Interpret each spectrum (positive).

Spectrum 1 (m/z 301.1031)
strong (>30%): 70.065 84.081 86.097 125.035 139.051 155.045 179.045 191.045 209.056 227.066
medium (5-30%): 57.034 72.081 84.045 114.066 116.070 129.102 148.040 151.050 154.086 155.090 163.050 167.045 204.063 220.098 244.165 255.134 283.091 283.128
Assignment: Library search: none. Tentative formulas, best first: C12H17N2O7+, score 0.97. The first would be C12H16N2O7 as [M+H]+. Under C12H17N2O7+: fragments: 227.066 C9H11N2O5+, 209.056 C9H9N2O4+, 191.045 C9H7N2O3+, 179.045 C8H7N2O3+, 167.045 C7H7N2O3+, 163.050 C8H7N2O2+, 155.045 C6H7N2O3+, 154.086 C8H12NO2+, 151.050 C7H7N2O2+, 148.040 C8H6NO2+, 139.051 C6H7N2O2+, 129.102 C6H13N2O+, 125.035 C5H5N2O2+, 116.070 C5H10NO2+, 86.097 C5H12N+, 84.081 C5H10N+, 84.045 C4H6NO+, 72.081 C4H10N+, 70.065 C4H8N+, 57.034 C3H5O+. Precursor loses C6H10O4 to 155.045, C6H10O5 to 139.051. Observed at 224 s. CE 30.

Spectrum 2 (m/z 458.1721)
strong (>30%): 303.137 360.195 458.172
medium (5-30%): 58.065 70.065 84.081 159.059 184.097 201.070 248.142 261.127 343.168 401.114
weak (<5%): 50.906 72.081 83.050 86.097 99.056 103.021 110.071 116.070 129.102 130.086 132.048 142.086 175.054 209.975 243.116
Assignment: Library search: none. Tentative formulas, best first: C24H26F2N3O2S+, score 0.43. Precursor loses H3PO4 to 360.195. Low-mass fragments fit 84.081 C5H10N+, 70.065 C4H8N+, 58.065 C3H8N+. Observed at 225 s. CE 30.

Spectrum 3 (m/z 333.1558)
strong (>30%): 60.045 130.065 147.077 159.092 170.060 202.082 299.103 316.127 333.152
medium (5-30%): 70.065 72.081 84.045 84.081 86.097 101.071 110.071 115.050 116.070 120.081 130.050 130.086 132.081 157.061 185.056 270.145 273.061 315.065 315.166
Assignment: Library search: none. Formula: undetermined. Low-mass fragments fit 159.092 C10H11N2+, 157.061 C6H9N2O3+, 147.077 C5H11N2O3+, 132.081 C9H10N+, 130.086 C6H12NO2+, 130.065 C9H8N+, 130.050 C5H8NO3+, 120.081 C8H10N+, 116.070 C5H10NO2+, 115.050 C4H7N2O2+, 110.071 C5H8N3+, 101.071 C4H9N2O+, 86.097 C5H12N+, 84.045 C4H6NO+, 72.081 C4H10N+, 70.065 C4H8N+, 60.045 C2H6NO+. Observed at 225 s. CE 30.

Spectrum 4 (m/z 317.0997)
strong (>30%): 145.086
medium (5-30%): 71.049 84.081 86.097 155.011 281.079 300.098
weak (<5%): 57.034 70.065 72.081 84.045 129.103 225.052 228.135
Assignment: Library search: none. Formula: undetermined. Low-mass fragments fit 145.086 C7H13O3+, 86.097 C5H12N+, 84.081 C5H10N+, 71.049 C4H7O+. Observed at 225 s. CE 30.

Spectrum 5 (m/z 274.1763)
strong (>30%): 86.097 [C5H12N+] 157.134 [C8H17N2O+] 185.129 [C9H17N2O2+ (loss of C3H7NO2)]
medium (5-30%): 203.139 [C9H19N2O3+ (loss of C3H5NO)]
weak (<5%): 70.065 72.081 84.081 116.070
Assignment: Likely formula C12H23N3O4 ([M+H]+, ion C12H24N3O4+). Likely class: Polypeptides. Observed at 226 s. CE 30.
Candidates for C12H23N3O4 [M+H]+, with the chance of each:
Ile-Ala-Ala, CCC(C)C(N)C(=O)NC(C)C(=O)NC(C)C(=O)O, p=0.13
Leu-Ala-Ala, CC(C)CC(N)C(=O)NC(C)C(=O)NC(C)C(=O)O, p=0.07
Ala-Ile-Ala, CCC(C)C(NC(=O)C(C)N)C(=O)NC(C)C(=O)O, p=0.05
Ala-Leu-Ala, CC(C)CC(NC(=O)C(C)N)C(=O)NC(C)C(=O)O, p=0.03
other, p=0.72

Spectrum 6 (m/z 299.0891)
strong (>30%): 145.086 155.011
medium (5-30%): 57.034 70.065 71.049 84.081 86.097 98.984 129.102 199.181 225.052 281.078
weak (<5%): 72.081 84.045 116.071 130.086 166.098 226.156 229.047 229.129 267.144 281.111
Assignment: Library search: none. Formula: undetermined. Precursor loses H2O to 281.078. Low-mass fragments fit 145.086 C7H13O3+, 129.102 C6H13N2O+, 86.097 C5H12N+, 84.081 C5H10N+, 71.049 C4H7O+, 70.065 C4H8N+, 57.034 C3H5O+. Observed at 227 s. CE 30.

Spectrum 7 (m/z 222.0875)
strong (>30%): 134.060 [C8H8NO+ (loss of C2H4N2O2)] 176.070 222.088 [C10H12N3O3+ (precursor)]
medium (5-30%): 130.065 [C9H8N+ (loss of CH4N2O3)] 132.045 [C8H6NO+ (loss of C2H6N2O2)] 148.076 [C9H10NO+ (loss of CH2N2O2)] 158.060 204.079
weak (<5%): 70.065 [C4H8N+] 84.081 86.097 120.081 129.103 164.071 209.995
Assignment: Best ion formula, uncertain: C10H12N3O3+. Observed at 227 s. CE 30.
Candidates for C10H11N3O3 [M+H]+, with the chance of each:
OCc1nnn(-c2ccccc2O)c1CO (in silico), p=0.05
3-(2,3-dihydroxypropyl)-1,2,3-benzotriazin-4-one, O=c1c2ccccc2nnn1CC(O)CO (in silico), p=0.05
other, p=0.90

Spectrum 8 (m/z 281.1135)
strong (>30%): 120.081 [C8H10N+]
medium (5-30%): 84.081 [C5H10N+] 159.113 281.114 [C13H17N2O5+ (precursor)]
weak (<5%): 60.045 70.065 72.081 [C4H10N+] 86.097 [C5H12N+] 130.086 147.113
Assignment: [M+H]+ of C13H16N2O5; a weak lead is H-phe-asp-oh, NC(Cc1ccccc1)C(=O)NC(CC(=O)O)C(=O)O or something close to it. Likely class: Carboxylic acids and derivatives. Observed at 229 s. CE 30.
Candidates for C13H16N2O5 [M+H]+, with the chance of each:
H-phe-asp-oh, NC(Cc1ccccc1)C(=O)NC(CC(=O)O)C(=O)O, p=0.66
other, p=0.34

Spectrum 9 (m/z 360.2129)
strong (>30%): 72.081 [C4H10N+] 86.097 [C5H12N+] 185.165 [C10H21N2O+] 213.160 [C11H21N2O2+]
medium (5-30%): 70.065 [C4H8N+] 84.081 [C5H10N+] 110.071 [C5H8N3+] 116.071 [C5H10NO2+] 129.102 [C6H13N2O+] 142.086 [C7H12NO2+] 148.061 [C5H10NO4+] 151.039 [C8H7O3+] 187.145 [C9H19N2O2+] 210.009 247.132 261.145 [C11H21N2O5+ (loss of C5H9NO)]
weak (<5%): 56.050 60.045 74.060 84.045 102.055 [C4H8NO2+] 114.066 [C4H8N3O+] 266.773 294.689
Assignment: [M+H]+ of C16H29N3O6; a weak lead is Leu-Val-Glu, CC(C)CC(N)C(=O)NC(C(=O)NC(CCC(=O)O)C(=O)O)C(C)C or something close to it. Likely class: Polypeptides. Observed at 230 s. CE 30.
Candidates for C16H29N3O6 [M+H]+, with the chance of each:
Val-Ile-Glu, CCC(C)C(NC(=O)C(N)C(C)C)C(=O)NC(CCC(=O)O)C(=O)O, p=0.06
Leu-Val-Glu, CC(C)CC(N)C(=O)NC(C(=O)NC(CCC(=O)O)C(=O)O)C(C)C, p=0.04
Ile-Val-Glu, CCC(C)C(N)C(=O)NC(C(=O)NC(CCC(=O)O)C(=O)O)C(C)C, p=0.04
other, p=0.86

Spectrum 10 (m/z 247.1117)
strong (>30%): 86.097 [C5H12N+] 201.123 [C9H17N2O3+ (loss of CH2S)]
medium (5-30%): 70.029 [C3H4NO+] 74.024 [C2H4NO2+] 104.053 [C4H10NS+] 116.071 [C5H10NO2+] 132.102 [C6H14NO2+] 155.118 [C8H15N2O+ (loss of C2H4O2S)]
weak (<5%): 56.050 69.070 88.040 183.113 229.119
Assignment: Best ion formula, uncertain: C10H19N2O3S+. Likely class: Carboxylic acids and derivatives. The spectrum may be mixed. Observed at 230 s. CE 30.
Candidates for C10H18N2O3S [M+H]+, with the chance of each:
Prolyl-Methionine, CSCCC(NC(=O)C1CCCN1)C(=O)O, p=0.24
other, p=0.76

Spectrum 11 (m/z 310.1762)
strong (>30%): 310.176 [C15H24N3O4+ (precursor)]
medium (5-30%): 70.065 [C4H8N+] 72.081 [C4H10N+] 84.081 [C5H10N+] 219.149 [C13H19N2O+ (loss of C2H5NO3)] 237.160 [C13H21N2O2+ (loss of C2H3NO2)] 246.160 [C14H20N3O+ (loss of CH2O2 + H2O)] 264.171 [C14H22N3O2+ (loss of CH2O2)]
weak (<5%): 60.045 [C2H6NO+] 84.045 [C4H6NO+] 86.097 [C5H12N+] 95.061 [C5H7N2+] 110.072 [C5H8N3+] 116.071 [C5H10NO2+] 129.102 [C6H13N2O+] 130.086 [C6H12NO2+] 136.075 [C8H10NO+] 147.113 [C6H15N2O2+] 175.118 205.097 [C11H13N2O2+] 222.124 [C11H16N3O2+ (loss of C4H8O2)] 229.134 [C14H17N2O+ (loss of CH7NO3)] 249.158 265.118 [C13H17N2O4+ (loss of C2H7N)] 266.188 272.173 292.129 292.167
Assignment: Best ion formula, uncertain: C15H24N3O4+. This spectrum alone may not be enough to confirm it. Observed at 230 s. CE 30.
Candidates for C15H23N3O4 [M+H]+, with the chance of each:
Pro-Pro-Pro, O=C(O)C1CCCN1C(=O)C1CCCN1C(=O)C1CCCN1, p=0.47
other, p=0.53

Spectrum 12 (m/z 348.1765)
strong (>30%): 86.097 [C5H12N+] 201.124 [C9H17N2O3+] 229.119 [C10H17N2O4+]
medium (5-30%): 70.065 [C4H8N+] 84.081 [C5H10N+] 120.066 [C4H10NO3+] 155.118 [C8H15N2O+] 330.167 [C14H24N3O6+ (loss of H2O)]
weak (<5%): 60.045 69.070 72.081 74.060 [C3H8NO+] 110.071 [C5H8N3+] 116.070 129.102 133.061 141.102 156.077 183.113 184.097 217.120 247.109
Assignment: [M+H]+ of C14H25N3O7; a weak lead is Ile-Asp-Thr, CCC(C)C(N)C(=O)NC(CC(=O)O)C(=O)NC(C(=O)O)C(C)O or something close to it. Likely class: Polypeptides. Observed at 231 s. CE 30.
Candidates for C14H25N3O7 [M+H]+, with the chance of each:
Ile-Asp-Thr, CCC(C)C(N)C(=O)NC(CC(=O)O)C(=O)NC(C(=O)O)C(C)O, p=0.20
Leu-Asp-Thr, CC(C)CC(N)C(=O)NC(CC(=O)O)C(=O)NC(C(=O)O)C(C)O, p=0.05
other, p=0.75

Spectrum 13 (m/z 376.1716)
strong (>30%): 86.097 [C5H12N+] 148.061 [C5H10NO4+] 201.123 [C9H17N2O3+] 229.118 [C10H17N2O4+]
medium (5-30%): 102.055 [C4H8NO2+] 130.050 [C5H8NO3+] 155.118 [C8H15N2O+] 183.113 [C9H15N2O2+] 184.097 [C9H14NO3+] 376.171 [C15H26N3O8+ (precursor)]
weak (<5%): 70.029 70.065 74.023 84.045 [C4H6NO+] 84.081 261.144 358.161 [C15H24N3O7+ (loss of H2O)]
Assignment: [M+H]+ of C15H25N3O8; a weak lead is Asp-Leu-Glu, CC(C)CC(NC(=O)C(N)CC(=O)O)C(=O)NC(CCC(=O)O)C(=O)O or something close to it. Observed at 231 s. CE 30.
Candidates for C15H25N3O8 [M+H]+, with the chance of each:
Asp-Ile-Glu, CCC(C)C(NC(=O)C(N)CC(=O)O)C(=O)NC(CCC(=O)O)C(=O)O, p=0.11
Asp-Leu-Glu, CC(C)CC(NC(=O)C(N)CC(=O)O)C(=O)NC(CCC(=O)O)C(=O)O, p=0.09
CC(C)CC(NC(=O)CC(N)C(=O)O)C(=O)NC(CCC(=O)O)C(=O)O (in silico), p=0.04
other, p=0.76

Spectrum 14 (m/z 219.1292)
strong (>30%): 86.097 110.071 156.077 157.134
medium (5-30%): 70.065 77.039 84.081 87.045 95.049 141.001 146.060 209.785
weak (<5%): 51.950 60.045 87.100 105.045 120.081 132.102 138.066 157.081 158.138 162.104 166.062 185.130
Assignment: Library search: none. Formula: undetermined. Low-mass fragments fit 157.134 C8H17N2O+, 86.097 C5H12N+, 84.081 C5H10N+, 70.065 C4H8N+. Observed at 231 s. CE 30.

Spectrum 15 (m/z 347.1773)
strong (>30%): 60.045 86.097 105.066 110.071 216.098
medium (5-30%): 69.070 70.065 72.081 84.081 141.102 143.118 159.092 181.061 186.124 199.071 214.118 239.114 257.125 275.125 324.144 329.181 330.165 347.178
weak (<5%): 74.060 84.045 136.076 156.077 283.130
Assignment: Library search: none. Formula: undetermined. Low-mass fragments fit 159.092 C10H11N2+, 143.118 C7H15N2O+, 141.102 C7H13N2O+, 110.071 C5H8N3+, 105.066 C3H9N2O2+, 86.097 C5H12N+, 84.081 C5H10N+, 72.081 C4H10N+, 70.065 C4H8N+, 69.070 C5H9+, 60.045 C2H6NO+. The spectrum may be mixed. Observed at 231 s. CE 30.

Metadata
Instrument: Thermo Q Exactive Orbitrap
Run type: pooled QC
Sample: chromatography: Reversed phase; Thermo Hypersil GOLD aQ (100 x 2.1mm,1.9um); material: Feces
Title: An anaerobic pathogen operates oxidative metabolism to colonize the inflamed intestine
